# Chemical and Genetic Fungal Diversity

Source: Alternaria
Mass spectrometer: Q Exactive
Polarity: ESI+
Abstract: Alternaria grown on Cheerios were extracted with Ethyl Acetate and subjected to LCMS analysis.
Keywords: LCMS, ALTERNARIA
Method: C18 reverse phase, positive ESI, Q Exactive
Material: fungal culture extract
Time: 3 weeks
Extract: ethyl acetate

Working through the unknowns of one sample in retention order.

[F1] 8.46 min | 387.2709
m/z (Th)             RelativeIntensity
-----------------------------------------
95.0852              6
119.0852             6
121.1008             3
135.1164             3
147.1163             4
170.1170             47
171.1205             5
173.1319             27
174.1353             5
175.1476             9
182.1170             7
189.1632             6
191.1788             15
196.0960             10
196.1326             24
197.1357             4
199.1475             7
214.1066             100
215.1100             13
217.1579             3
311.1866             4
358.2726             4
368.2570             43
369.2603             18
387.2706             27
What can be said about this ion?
Ion C24H36NO3+, likely [M+H]+ of C24H35NO3; structure open. The selected precursor is its M+1 isotope peak.

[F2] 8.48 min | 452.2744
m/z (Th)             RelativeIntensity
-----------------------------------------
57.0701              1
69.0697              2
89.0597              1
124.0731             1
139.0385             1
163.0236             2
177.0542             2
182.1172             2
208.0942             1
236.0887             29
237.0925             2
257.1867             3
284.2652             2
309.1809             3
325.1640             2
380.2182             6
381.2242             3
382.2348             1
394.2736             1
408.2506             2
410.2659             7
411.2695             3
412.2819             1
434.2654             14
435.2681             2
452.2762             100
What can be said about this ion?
Ion C26H39NNaO4+, likely [M+Na]+ of C26H39NO4; structure open.
Peak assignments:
69.0697 C5H9+
124.0731 C5H11NNaO+
177.0542 C10H9O3+
182.1172 C10H16NO2+
208.0942 C9H15NNaO3+
236.0887 C10H15NNaO4+
257.1867 C16H26NaO+
309.1809 C19H26NaO2+
380.2182 C22H31NNaO3+ (C4H8O lost)
408.2506 C24H35NNaO3+ (C2H4O lost)
410.2659 C24H37NNaO3+ (C2H2O lost)
434.2654 C26H37NNaO3+ (H2O lost)
452.2762 precursor

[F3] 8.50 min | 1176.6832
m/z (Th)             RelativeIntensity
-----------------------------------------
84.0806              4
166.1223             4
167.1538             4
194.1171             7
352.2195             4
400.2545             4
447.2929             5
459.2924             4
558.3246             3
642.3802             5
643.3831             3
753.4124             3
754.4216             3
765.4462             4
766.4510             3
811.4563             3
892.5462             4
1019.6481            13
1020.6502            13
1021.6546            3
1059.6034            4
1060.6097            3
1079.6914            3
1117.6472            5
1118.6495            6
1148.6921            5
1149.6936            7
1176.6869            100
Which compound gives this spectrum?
Ion C59H95N9NaO14+, likely [M+Na]+ of C59H95N9O14; structure open. Likely class: Peptidomimetics.
Possible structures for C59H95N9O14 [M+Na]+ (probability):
CCC(C)C1C(=O)N(C)C(C(C)CC)C(=O)NCC(=O)N(C)C(C(C)C)C(=O)NC(Cc2ccc(OC)cc2)C(=O)OC(C(C)C)C(=O)N2CCCCC2C(=O)N(C)C(C(C)C)C(=O)NC(C(C)C)C(=O)N(C)C(CC(=O)O)C(=O)N1C: 0.16
CCC(C)C1C(=O)NCC(=O)N(C)C(C(C)C)C(=O)NC(Cc2ccc(OC)cc2)C(=O)OC(C(C)C)C(=O)N2CCCCC2C(=O)N(C)C(C(C)C)C(=O)NC(C(C)C)C(=O)N(C)C(CC(=O)O)C(=O)N(C)C(=O)C(C(C)CC)N1C: 0.07
Clavariopsin G, CCC(C)C1C(=O)N(C)C(CC(C)C)C(=O)NCC(=O)N(C)C(C(C)C)C(=O)NC(Cc2ccc(OC)cc2)C(=O)OC(C(C)C)C(=O)N2CCCCC2C(=O)N(C)C(C(C)C)C(=O)NC(C(C)C)C(=O)N(C)C(CC(=O)O)C(=O)N1C: 0.05
other: 0.72
Peak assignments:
84.0806 C5H10N+
166.1223 C10H16NO+
167.1538 C10H19N2+
194.1171 C11H16NO2+
1059.6034 C54H84N8NaO12+
1117.6472 C57H90N8NaO13+ (C2H5NO lost)
1148.6921 C58H95N9NaO13+ (CO lost)
1176.6869 precursor

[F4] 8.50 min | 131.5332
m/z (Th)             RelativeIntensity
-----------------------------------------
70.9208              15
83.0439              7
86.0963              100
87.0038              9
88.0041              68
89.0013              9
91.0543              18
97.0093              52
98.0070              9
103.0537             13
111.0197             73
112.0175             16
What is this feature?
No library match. No confident formula.

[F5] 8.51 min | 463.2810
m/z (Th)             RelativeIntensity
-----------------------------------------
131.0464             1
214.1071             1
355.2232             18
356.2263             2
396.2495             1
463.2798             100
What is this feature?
Ion C28H40NaO4+, likely [M+Na]+ of C28H40O4; structure open.
Possible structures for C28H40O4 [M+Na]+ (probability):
Jiangxienone, CC(C)C(C)C=CC(C)C1CCC2C(=CC(=O)OC3(C)CCC=CC3=O)C(=O)CCC21C: 0.48
other: 0.52
Peak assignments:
131.0464 C7H8NaO+
355.2232 C21H32NaO3+
463.2798 precursor

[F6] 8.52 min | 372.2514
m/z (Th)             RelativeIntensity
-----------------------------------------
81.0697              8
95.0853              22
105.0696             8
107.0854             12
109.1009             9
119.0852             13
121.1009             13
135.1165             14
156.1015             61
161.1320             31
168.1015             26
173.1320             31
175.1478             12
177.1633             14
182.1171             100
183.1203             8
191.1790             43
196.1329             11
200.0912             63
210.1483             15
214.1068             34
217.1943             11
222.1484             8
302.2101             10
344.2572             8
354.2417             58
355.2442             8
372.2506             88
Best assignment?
Ion C23H34NO3+, likely [M+H]+ of C23H33NO3; structure open. A better scan would help confirm this.
Peak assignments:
81.0697 C6H9+
95.0853 C7H11+
105.0696 C8H9+
107.0854 C8H11+
109.1009 C8H13+
119.0852 C9H11+
121.1009 C9H13+
135.1165 C10H15+
156.1015 C8H14NO2+
161.1320 C12H17+
168.1015 C9H14NO2+
173.1320 C13H17+
175.1478 C13H19+
177.1633 C13H21+
182.1171 C10H16NO2+
191.1790 C14H23+
196.1329 C11H18NO2+
210.1483 C12H20NO2+
217.1943 C16H25+
222.1484 C13H20NO2+
302.2101 C19H28NO2+ (C4H6O lost)
344.2572 C22H34NO2+ (CO lost)
354.2417 C23H32NO2+ (H2O lost)
372.2506 precursor

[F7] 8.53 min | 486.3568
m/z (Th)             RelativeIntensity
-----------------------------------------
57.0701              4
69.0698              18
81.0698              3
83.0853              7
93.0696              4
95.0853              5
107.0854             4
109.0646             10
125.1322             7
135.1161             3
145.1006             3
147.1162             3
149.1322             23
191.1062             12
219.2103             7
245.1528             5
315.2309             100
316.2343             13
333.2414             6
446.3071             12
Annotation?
Tentative composition C30H48NO4+. Another ion of the same compound would help confirm this.
Peak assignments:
57.0701 C4H9+
69.0698 C5H9+
83.0853 C6H11+
95.0853 C7H11+
107.0854 C8H11+
109.0646 C7H9O+
125.1322 C9H17+
149.1322 C11H17+
191.1062 C12H15O2+
219.2103 C16H27+
245.1528 C16H21O2+
315.2309 C21H31O2+
333.2414 C21H33O3+

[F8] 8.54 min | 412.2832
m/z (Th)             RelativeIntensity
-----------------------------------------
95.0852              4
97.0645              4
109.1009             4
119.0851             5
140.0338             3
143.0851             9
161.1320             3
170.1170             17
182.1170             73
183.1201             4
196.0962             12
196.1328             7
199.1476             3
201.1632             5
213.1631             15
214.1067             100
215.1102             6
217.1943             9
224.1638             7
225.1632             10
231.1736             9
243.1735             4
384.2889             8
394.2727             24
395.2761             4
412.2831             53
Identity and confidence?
Ion formula C26H38NO3+; adduct and structure open. Likely class: Prenol lipids.
Peak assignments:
97.0645 C6H9O+
109.1009 C8H13+
119.0851 C9H11+
143.0851 C11H11+
170.1170 C9H16NO2+
182.1170 C10H16NO2+
196.0962 C10H14NO3+
196.1328 C11H18NO2+
201.1632 C15H21+
213.1631 C16H21+
217.1943 C16H25+
224.1638 C13H22NO2+
225.1632 C17H21+
231.1736 C16H23O+
243.1735 C17H23O+
384.2889 C25H38NO2+ (CO lost)
394.2727 C26H36NO2+ (H2O lost)
412.2831 precursor

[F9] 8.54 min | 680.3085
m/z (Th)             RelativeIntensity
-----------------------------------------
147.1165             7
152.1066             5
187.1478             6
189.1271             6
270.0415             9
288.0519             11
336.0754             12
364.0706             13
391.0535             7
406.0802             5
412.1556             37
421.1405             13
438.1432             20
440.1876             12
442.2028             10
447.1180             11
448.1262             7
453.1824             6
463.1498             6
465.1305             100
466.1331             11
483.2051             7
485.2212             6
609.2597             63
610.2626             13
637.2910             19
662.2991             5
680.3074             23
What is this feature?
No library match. No confident formula. Low-mass fragments fit 152.1066 C9H14NO+, 147.1165 C11H15+.

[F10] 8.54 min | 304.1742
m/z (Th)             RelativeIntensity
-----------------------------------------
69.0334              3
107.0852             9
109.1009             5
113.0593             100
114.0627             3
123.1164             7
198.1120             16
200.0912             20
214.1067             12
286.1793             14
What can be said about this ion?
[M+NH4]+ of C14H22O6; best candidate, uncertain: C=C(C)C(=O)OCCOCCOCCOC(=O)C(=C)C.
Possible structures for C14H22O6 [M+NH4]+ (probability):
C=C(C)C(=O)OCCOCCOCCOC(=O)C(=C)C: 0.65
other: 0.35
Peak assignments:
107.0852 C8H11+
109.1009 C8H13+
113.0593 C6H9O2+
123.1164 C9H15+
198.1120 C10H16NO3+
200.0912 C9H14NO4+
214.1067 C10H16NO4+ (C4H10O2 lost)

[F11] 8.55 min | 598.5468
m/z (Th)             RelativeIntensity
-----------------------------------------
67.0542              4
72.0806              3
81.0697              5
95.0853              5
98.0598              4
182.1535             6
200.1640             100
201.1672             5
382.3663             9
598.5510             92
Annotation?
Tentative composition C35H72N3O4+.
Peak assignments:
81.0697 C6H9+
95.0853 C7H11+
182.1535 C11H20NO+
200.1640 C11H22NO2+
382.3663 C24H48NO2+
598.5510 precursor

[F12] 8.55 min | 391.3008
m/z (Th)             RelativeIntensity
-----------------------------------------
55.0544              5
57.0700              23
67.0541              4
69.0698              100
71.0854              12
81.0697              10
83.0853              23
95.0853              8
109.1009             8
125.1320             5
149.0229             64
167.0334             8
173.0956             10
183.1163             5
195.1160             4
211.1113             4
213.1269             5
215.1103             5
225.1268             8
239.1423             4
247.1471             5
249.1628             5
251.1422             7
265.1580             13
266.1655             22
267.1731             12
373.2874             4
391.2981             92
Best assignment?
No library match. No confident formula. Low-mass fragments fit 125.1320 C9H17+, 109.1009 C8H13+, 95.0853 C7H11+, 83.0853 C6H11+, 81.0697 C6H9+, 71.0854 C5H11+, 69.0698 C5H9+, 57.0700 C4H9+, 55.0544 C4H7+.

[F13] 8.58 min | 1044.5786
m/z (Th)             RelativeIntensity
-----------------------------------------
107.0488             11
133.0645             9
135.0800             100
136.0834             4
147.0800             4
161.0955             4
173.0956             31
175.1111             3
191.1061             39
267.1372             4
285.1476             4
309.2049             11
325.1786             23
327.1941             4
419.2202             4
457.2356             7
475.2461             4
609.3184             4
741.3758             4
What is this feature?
Ion C63H82NO12+, likely [M+NH4]+ of C63H78O12; structure open.
Peak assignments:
107.0488 C7H7O+
133.0645 C9H9O+
135.0800 C9H11O+
173.0956 C12H13O+
191.1061 C12H15O2+
309.2049 C18H29O4+
325.1786 C21H25O3+
327.1941 C21H27O3+
457.2356 C30H33O4+
475.2461 C30H35O5+
609.3184 C39H45O6+
741.3758 C48H53O7+

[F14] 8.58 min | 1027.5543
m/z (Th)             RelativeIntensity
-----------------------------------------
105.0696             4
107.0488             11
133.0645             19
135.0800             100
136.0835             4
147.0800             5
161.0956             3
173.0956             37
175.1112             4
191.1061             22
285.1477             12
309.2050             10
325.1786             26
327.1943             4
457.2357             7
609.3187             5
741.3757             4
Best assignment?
Tentative composition C63H79O12+.
Peak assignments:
105.0696 C8H9+
107.0488 C7H7O+
133.0645 C9H9O+
135.0800 C9H11O+
147.0800 C10H11O+
173.0956 C12H13O+
191.1061 C12H15O2+
285.1477 C18H21O3+
309.2050 C18H29O4+
325.1786 C21H25O3+
327.1943 C21H27O3+
457.2357 C30H33O4+
609.3187 C39H45O6+

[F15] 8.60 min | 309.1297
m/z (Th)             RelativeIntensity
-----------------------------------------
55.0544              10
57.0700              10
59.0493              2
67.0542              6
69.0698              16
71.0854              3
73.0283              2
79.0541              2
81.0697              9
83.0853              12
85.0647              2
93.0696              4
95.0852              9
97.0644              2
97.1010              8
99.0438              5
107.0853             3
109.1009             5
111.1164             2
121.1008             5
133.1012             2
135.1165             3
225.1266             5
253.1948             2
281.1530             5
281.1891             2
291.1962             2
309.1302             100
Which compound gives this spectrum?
Ion C14H22NaO6+, likely [M+Na]+ of C14H22O6; structure open.
Peak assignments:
55.0544 C4H7+
57.0700 C4H9+
59.0493 C3H7O+
67.0542 C5H7+
69.0698 C5H9+
71.0854 C5H11+
73.0283 C3H5O2+
79.0541 C6H7+
81.0697 C6H9+
83.0853 C6H11+
85.0647 C5H9O+
93.0696 C7H9+
95.0852 C7H11+
97.0644 C6H9O+
97.1010 C7H13+
99.0438 C5H7O2+
107.0853 C8H11+
109.1009 C8H13+
111.1164 C8H15+
121.1008 C9H13+
133.1012 C10H13+
135.1165 C10H15+
309.1302 precursor
